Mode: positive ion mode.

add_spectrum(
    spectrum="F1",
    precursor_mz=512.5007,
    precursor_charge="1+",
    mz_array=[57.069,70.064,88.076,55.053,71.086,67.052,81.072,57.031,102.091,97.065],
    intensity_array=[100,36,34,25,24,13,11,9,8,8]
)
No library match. Candidate ion formulas, none certain: C32H66NO3+ (score 0.73, explains 60%). Assuming C32H66NO3+: fragment formulas: 102.091 C5H12NO+, 88.076 C4H10NO+, 71.086 C5H11+, 70.064 C4H8N+, 57.069 C4H9+, 55.053 C4H7+. Retention 197 s.

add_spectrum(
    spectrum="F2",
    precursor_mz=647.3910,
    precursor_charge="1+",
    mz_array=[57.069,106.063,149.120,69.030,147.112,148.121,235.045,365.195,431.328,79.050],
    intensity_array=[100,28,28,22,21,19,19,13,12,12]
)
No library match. No formula scored well. Small ions: 57.069 C4H9+. Retention 191 s.

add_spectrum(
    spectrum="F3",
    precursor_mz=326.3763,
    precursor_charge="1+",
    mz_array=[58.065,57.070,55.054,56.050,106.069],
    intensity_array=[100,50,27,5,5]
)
Fragments: 58.065 C3H8N+, 57.070 C4H9+. Likely formula C22H48N ([M]+, ion C22H48N+). Class: Organonitrogen compounds. Retention 192 s.
Chance of each structure for C22H48N [M]+: Didecyl-dimethylammonium, CCCCCCCCCC[N+](C)(C)CCCCCCCCCC 0.24; not listed 0.76

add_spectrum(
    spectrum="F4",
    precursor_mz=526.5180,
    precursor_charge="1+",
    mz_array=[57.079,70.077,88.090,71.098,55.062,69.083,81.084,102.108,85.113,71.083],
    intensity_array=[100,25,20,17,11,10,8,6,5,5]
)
Ion formula C33H68NO3+; adduct and structure open. A better scan would help confirm this. Much of the strong signal is not assigned to this ion. Retention 186 s.

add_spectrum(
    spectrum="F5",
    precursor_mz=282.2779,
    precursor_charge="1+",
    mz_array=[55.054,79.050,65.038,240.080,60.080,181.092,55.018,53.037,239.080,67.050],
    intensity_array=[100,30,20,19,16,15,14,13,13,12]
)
Fragment formulas: 65.038 C5H5+, 60.080 C3H10N+, 55.054 C4H7+, 55.018 C3H3O+, 53.037 C4H5+. Likely formula C18H35NO ([M+H]+, ion C18H36NO+). Retention 184 s.

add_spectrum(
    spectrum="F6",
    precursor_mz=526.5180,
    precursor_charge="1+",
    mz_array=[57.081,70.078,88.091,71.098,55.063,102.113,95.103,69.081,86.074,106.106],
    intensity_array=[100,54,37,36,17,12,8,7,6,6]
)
Ion formula C33H68NO3+; adduct and structure open. A better scan would help confirm this. Much of the strong signal is not assigned to this ion. Retention 187 s.

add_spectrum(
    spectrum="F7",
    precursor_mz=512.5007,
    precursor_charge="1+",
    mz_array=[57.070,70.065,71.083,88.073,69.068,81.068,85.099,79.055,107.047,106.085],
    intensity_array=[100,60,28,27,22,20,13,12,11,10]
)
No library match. Candidate ion formulas, none certain: C32H66NO3+ (score 0.60, explains 63%). Assuming C32H66NO3+: fragments: 106.085 C4H12NO2+, 81.068 C6H9+, 79.055 C6H7+, 70.065 C4H8N+, 69.068 C5H9+, 57.070 C4H9+. Retention 177 s.

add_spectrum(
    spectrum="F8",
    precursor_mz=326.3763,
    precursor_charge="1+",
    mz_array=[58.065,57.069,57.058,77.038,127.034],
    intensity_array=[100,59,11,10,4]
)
Fragments: 58.065 C3H8N+, 57.069 C4H9+. Likely formula C22H48N ([M]+, ion C22H48N+). Class: Organonitrogen compounds. Retention 195 s.
Chance of each structure for C22H48N [M]+: Didecyl-dimethylammonium, CCCCCCCCCC[N+](C)(C)CCCCCCCCCC 0.30; not listed 0.70

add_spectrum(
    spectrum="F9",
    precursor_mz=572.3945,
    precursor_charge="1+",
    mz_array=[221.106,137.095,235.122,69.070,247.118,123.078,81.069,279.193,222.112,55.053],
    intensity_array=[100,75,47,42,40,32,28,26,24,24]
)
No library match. No formula scored well. Small ions: 69.070 C5H9+, 55.053 C4H7+. Retention 176 s.

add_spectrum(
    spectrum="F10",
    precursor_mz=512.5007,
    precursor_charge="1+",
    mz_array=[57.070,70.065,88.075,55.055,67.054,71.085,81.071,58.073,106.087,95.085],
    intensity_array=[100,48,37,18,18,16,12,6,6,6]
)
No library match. Candidate ion formulas, none certain: C32H66NO3+ (score 0.80, explains 82%). Small ions: 88.075 C4H10NO+, 70.065 C4H8N+, 57.070 C4H9+. Commonly read as 70.065 (proline immonium), though other structures fit. Retention 182 s.

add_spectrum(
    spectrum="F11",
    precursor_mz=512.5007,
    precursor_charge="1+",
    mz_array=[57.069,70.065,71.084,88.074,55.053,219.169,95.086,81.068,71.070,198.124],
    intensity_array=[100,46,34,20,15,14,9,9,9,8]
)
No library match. Candidate ion formulas, none certain: C32H66NO3+ (score 0.75, explains 63%). Small ions: 71.084 C5H11+, 70.065 C4H8N+, 57.069 C4H9+. Commonly read as 70.065 (proline immonium), though other structures fit. Retention 185 s.

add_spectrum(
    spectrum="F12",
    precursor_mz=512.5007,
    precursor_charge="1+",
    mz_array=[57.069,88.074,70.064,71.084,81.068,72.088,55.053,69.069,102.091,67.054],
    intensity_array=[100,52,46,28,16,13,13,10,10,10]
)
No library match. Candidate ion formulas, none certain: C32H66NO3+ (score 0.78, explains 77%). Small ions: 88.074 C4H10NO+, 70.064 C4H8N+, 57.069 C4H9+. Commonly read as 70.064 (proline immonium), though other structures fit. Retention 197 s.

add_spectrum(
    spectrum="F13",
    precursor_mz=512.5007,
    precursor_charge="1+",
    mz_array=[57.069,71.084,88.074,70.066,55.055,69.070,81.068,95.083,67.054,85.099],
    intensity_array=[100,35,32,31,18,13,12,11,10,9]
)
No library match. No formula scored well. Small ions: 70.066 C4H8N+, 57.069 C4H9+, 55.055 C4H7+. Commonly read as 70.066 (proline immonium), though other structures fit. Retention 180 s.

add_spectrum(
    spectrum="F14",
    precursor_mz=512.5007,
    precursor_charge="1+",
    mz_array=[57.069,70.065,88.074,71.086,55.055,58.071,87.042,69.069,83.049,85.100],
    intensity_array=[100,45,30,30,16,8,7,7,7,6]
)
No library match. Candidate ion formulas, none certain: C32H66NO3+ (score 0.74, explains 82%). Assuming C32H66NO3+: peaks explained: 88.074 C4H10NO+, 71.086 C5H11+, 70.065 C4H8N+, 57.069 C4H9+. Retention 180 s.

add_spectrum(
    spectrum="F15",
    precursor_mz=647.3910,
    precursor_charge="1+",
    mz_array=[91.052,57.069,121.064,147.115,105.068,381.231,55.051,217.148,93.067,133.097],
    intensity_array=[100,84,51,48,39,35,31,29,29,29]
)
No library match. No formula scored well. Small ions: 57.069 C4H9+. Retention 190 s.

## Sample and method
Species: Antarctic bacteria
Instrument: Agilent QTOF
Preparation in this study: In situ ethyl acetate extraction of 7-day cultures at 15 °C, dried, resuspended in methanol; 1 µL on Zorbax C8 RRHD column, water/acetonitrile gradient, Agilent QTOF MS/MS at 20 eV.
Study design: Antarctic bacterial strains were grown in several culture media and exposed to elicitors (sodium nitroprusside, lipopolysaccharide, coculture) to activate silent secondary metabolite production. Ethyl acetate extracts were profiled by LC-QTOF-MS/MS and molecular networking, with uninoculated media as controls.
Sample metadata: medium: M2
Title: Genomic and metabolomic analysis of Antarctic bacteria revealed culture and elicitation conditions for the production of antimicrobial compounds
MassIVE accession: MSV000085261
